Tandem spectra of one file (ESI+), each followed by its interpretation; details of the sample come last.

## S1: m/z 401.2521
(61.0074) 4
(70.0639) 20 = C4H8N+
(72.0807) 33 = C4H10N+
(74.0593) 6 = C3H8NO+
(84.0424) 6
(86.0955) 80 = C5H12N+
(87.0963) 11
(88.0393) 5 = C3H6NO2+
(95.0581) 8
(112.0852) 18
(115.0861) 8 = C5H11N2O+
(116.0689) 11
(117.0632) 6
(120.0795) 9 = C8H10N+
(129.0960) 8
(141.0600) 6
(156.1116) 5
(158.0917) 30 = C6H12N3O2+
(159.1071) 10
(175.1181) 76 = C6H15N4O2+
(183.1531) 5
(185.0902) 11 = C6H11N5O2+•
(185.1190) 7
(186.0876) 18 = C7H12N3O3+
(217.1528) 8
(224.1377) 7
(227.1400) 7
(249.1403) 10
(253.1719) 4
(266.1421) 4
(269.1785) 5
(271.1739) 28
(288.2071) 6
(357.2541) 6
(359.2323) 4
(401.2514) 100 = precursor
ID: Tentative composition C17H33N6O5+. (p = 0.56). It comes off at 7.4 min.

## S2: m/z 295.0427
(58.9937) 2
(61.0098) 4
(72.0807) 3
(75.0256) 4
(100.0209) 14 = C4H6NS+
(105.0002) 2
(106.9934) 2
(122.0263) 4
(126.0516) 4
(136.0604) 28 = C4H10NO4+
(145.0320) 2
(146.0265) 100 = C5H8NO2S+
(147.0286) 5
(148.0206) 4 = C8H6NS+
(162.0520) 2
(174.0229) 5
(192.0533) 3
(203.0486) 2
(214.0804) 3
ID: Tentative composition C9H15N2O5S2+. Class: Carboxylic acids and derivatives. (p = 0.62). It comes off at 7.4 min.
Candidates for C9H14N2O5S2 [M+H]+, with the chance of each: CC1(C(=O)NC(CS)C(=O)O)NC(C(=O)O)CS1 (in silico): 0.07; O=C(O)C(CS)NC(=O)C1CSCC(C(=O)O)N1 (in silico): 0.03; none of these: 0.90

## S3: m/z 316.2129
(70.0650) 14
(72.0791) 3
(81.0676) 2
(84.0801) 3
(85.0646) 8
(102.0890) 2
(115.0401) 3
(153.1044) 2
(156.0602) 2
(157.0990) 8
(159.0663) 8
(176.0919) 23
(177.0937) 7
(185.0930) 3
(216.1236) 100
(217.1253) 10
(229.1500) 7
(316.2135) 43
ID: Tentative composition C16H30NO5+. This spectrum alone may not be enough to confirm it. It comes off at 7.7 min.

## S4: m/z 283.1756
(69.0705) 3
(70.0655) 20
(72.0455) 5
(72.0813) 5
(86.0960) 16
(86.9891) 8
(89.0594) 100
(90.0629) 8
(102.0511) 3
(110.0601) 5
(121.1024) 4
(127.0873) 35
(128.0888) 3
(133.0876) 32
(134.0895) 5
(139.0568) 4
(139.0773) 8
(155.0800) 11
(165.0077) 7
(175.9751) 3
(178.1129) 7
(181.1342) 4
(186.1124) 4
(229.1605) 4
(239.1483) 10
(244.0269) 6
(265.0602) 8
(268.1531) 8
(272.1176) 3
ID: Fragments with one fitting formula: 89.0594 C4H9O2+, 86.0960 C5H12N+, 70.0655 C4H8N+. No confident formula. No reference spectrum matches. It comes off at 7.7 min.

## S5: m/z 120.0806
(51.0235) 4 = C4H3+
(60.0402) 3
(77.0377) 11 = C6H5+
(78.0448) 6
(79.0554) 2
(79.9445) 2
(81.9365) 7
(91.0546) 12 = C7H7+
(93.0677) 14
(103.0544) 54 = C8H7+
(104.0577) 14
(105.0288) 3
(120.0795) 100 = precursor
ID: Composition C8H10N+; not identified further. A better scan would help confirm this. (p = 0.90). It comes off at 7.8 min.

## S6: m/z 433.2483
(56.0495) 4
(60.0421) 7
(70.0643) 5 = C4H8N+
(72.0807) 4
(84.0798) 13 = C5H10N+
(86.0962) 100 = C5H12N+
(87.0995) 9
(98.0601) 3
(104.0514) 4
(120.0795) 5 = C8H10N+
(129.1030) 17
(130.0845) 24
(143.1232) 4
(146.0629) 8 = C6H12NOS+
(147.1135) 45
(148.1131) 11
(155.0805) 3
(156.0967) 3
(173.1285) 4
(174.0578) 6 = C7H12NO2S+
(188.0729) 3
(217.1373) 3
(226.1651) 2
(240.1329) 4 = C11H18N3O3+
(242.1895) 6 = C17H24N+
(243.1747) 3
(260.1041) 4
(260.1958) 34 = C12H26N3O3+
(261.2030) 6
(267.1027) 3
(275.1186) 4
(276.1387) 3
(292.1504) 2
(294.1795) 3
(298.1331) 3
(433.2475) 35 = precursor
ID: C19H37N4O5S+; most likely C19H36N4O5S as [M+H]+. No structure assigned. Class: Polypeptides. (p = 0.88). It comes off at 8.4 min.

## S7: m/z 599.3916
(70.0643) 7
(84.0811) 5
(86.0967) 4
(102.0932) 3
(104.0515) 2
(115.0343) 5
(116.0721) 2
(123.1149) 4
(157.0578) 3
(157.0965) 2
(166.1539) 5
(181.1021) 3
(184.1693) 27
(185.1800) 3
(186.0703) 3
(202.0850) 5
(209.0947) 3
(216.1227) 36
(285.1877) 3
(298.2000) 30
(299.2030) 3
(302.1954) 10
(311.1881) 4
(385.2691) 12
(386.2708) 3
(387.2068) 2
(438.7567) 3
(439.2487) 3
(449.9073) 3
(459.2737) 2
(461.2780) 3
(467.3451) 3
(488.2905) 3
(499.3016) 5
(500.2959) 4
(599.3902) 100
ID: Fragments with one fitting formula: 86.0967 C5H12N+, 84.0811 C5H10N+, 70.0643 C4H8N+. No confident formula. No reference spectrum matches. It comes off at 8.4 min.

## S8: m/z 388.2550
(63.0067) 3
(70.0644) 4
(72.0806) 3
(84.0424) 3
(84.0786) 5
(86.0936) 5
(87.0443) 4
(89.0594) 100 = C4H9O2+ (*CCOCCO)
(90.0618) 7
(101.0668) 3
(129.1018) 3
(133.0855) 62 = C6H13O3+ (*CCOCCOCCO)
(134.0895) 11
(136.0732) 2
(136.1012) 4
(176.1273) 2
(177.1139) 7
(183.0719) 3
(283.1785) 4
(330.0612) 2
(353.2104) 2
(371.2276) 3
ID: Likely Octaethylene glycol, OCCOCCOCCOCCOCCOCCOCCOCCO (C16H34O9, [M+NH4]+). (p = 0.84). It comes off at 8.4 min.
Candidates for C16H34O9 [M+NH4]+, with the chance of each: Octaethylene glycol, OCCOCCOCCOCCOCCOCCOCCOCCO: 0.84; none of these: 0.16

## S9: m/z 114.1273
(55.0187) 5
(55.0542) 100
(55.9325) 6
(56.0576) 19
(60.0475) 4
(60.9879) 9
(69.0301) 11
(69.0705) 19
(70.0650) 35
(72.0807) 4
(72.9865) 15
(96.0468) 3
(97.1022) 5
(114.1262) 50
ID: Neutral losses: C3H9N to 55.0542. Fragments with one fitting formula: 70.0650 C4H8N+, 69.0705 C5H9+, 55.0542 C4H7+. No confident formula. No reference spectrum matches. It comes off at 8.5 min.

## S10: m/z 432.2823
(74.0565) 3
(86.0967) 3
(87.0442) 6 = C4H7O2+
(89.0594) 100 = C4H9O2+ (*CCOCCO)
(90.0629) 3
(133.0858) 56 = C6H13O3+ (*CCOCCOCCO)
(177.1117) 15 = C8H17O4+ (*CCOCCOCCOCCO)
(178.1170) 2
(379.1177) 3
ID: Likely Nonaethylene glycol, OCCOCCOCCOCCOCCOCCOCCOCCOCCO (C18H38O10, [M+NH4]+). (p = 0.86). It comes off at 8.7 min.
Candidates for C18H38O10 [M+NH4]+, with the chance of each: Nonaethylene glycol, OCCOCCOCCOCCOCCOCCOCCOCCOCCO: 0.86; none of these: 0.14

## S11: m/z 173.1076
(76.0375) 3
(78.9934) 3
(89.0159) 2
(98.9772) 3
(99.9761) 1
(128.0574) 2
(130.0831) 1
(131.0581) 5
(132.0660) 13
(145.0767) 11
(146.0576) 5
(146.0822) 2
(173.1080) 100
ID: Composition C11H13N2+; not identified further. A better scan would help confirm this. It comes off at 9.0 min.

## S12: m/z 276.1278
(56.0491) 24 = C3H6N+
(67.0548) 15 = C5H7+
(70.0620) 37
(73.0095) 17 = C3H5S+
(76.0191) 24
(86.0060) 31 = C3H4NS+
(86.0965) 62 = C5H12N+
(86.9892) 18 = C3H3OS+
(88.0393) 17 = C3H6NO2+
(93.0695) 35 = C7H9+
(95.0830) 23
(97.0102) 28 = C5H5S+
(97.0647) 24 = C6H9O+
(109.1032) 38
(110.1052) 22
(119.0871) 20
(120.0790) 21
(127.0564) 13 = C7H11S+
(128.0501) 18
(131.0879) 13 = C7H15S+
(132.0113) 62 = C4H6NO2S+
(141.0724) 28 = C8H13S+
(154.1217) 100 = C9H16NO+
(166.0852) 24 = C9H12NO2+
(169.0729) 19 = C8H11NO3+•
(172.1339) 24
(195.0831) 40 = C11H15OS+
(212.1089) 72 = C11H18NOS+
(213.0907) 16
(214.1058) 24 = C10H16NO4+
(219.1136) 14
(230.1187) 52
(231.1248) 13
(258.1157) 19 = C12H20NO3S+
(259.0989) 21 = C12H19O4S+
(276.1272) 81 = precursor
ID: [M+H]+ of C12H21NO4S; best candidate, uncertain: 2-(7-carboxyheptyl)-1,3-thiazolidine-4-carboxylic acid, O=C(O)CCCCCCCC1NC(C(=O)O)CS1. (p = 0.64). It comes off at 9.3 min.
Candidates for C12H21NO4S [M+H]+, with the chance of each: 2-(7-carboxyheptyl)-1,3-thiazolidine-4-carboxylic acid, O=C(O)CCCCCCCC1NC(C(=O)O)CS1: 0.64; none of these: 0.36

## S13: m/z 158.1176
(55.0546) 9 = C4H7+
(56.0470) 4
(72.9865) 17
(86.0963) 100 = C5H12N+
(87.0995) 14
(95.0898) 4
(98.9605) 9
(105.0715) 4
(112.1152) 4
(116.9753) 13
(119.0837) 4
(133.0491) 4
ID: C8H16NO2+; most likely C8H15NO2 as [M+H]+. No structure assigned. A better scan would help confirm this. (p = 0.72). It comes off at 9.4 min.

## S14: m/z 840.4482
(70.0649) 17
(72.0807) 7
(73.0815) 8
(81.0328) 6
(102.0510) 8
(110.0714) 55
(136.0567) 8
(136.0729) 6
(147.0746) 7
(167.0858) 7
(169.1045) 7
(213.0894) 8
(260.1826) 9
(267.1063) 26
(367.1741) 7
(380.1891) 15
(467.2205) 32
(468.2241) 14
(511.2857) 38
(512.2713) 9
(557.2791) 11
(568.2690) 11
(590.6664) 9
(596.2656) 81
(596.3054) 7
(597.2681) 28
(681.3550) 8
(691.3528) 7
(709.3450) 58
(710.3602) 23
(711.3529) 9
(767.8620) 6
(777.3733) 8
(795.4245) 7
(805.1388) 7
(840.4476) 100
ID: Fragments with one fitting formula: 167.0858 C13H11+, 72.0807 C4H10N+, 70.0649 C4H8N+. No confident formula. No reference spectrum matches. It comes off at 9.7 min.

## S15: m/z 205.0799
(163.0345) 5
(164.0403) 100 = C8H8N2S+•
(165.0421) 11
(166.0354) 3
(205.0789) 17 = precursor
ID: C11H13N2S+; most likely C11H12N2S as [M+H]+. No structure assigned. A better scan would help confirm this. (p = 0.86). It comes off at 9.8 min.

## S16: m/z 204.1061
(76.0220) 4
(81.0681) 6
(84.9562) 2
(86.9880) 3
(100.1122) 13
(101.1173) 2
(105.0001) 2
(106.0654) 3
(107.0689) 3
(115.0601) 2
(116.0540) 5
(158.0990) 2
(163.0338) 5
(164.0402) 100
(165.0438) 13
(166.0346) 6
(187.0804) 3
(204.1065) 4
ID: Tentative composition C9H18NO2S+. This spectrum alone may not be enough to confirm it. Some main peaks are unassigned, so the spectrum may be mixed. It comes off at 9.9 min.

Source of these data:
Organism or sample type: Homo sapiens
MS platform: 6545 Q-TOF LC/MS
Preparation in this study: 5 million A549 cells extracted with cold methanol/water, lyophilized, redissolved in acetonitrile/water; Agilent 1290 UHPLC with Poroshell 120 SB-C18 column, Agilent 6545 Q-TOF.
Run details: strain: A549; material: lung cancer cell lysate
Project: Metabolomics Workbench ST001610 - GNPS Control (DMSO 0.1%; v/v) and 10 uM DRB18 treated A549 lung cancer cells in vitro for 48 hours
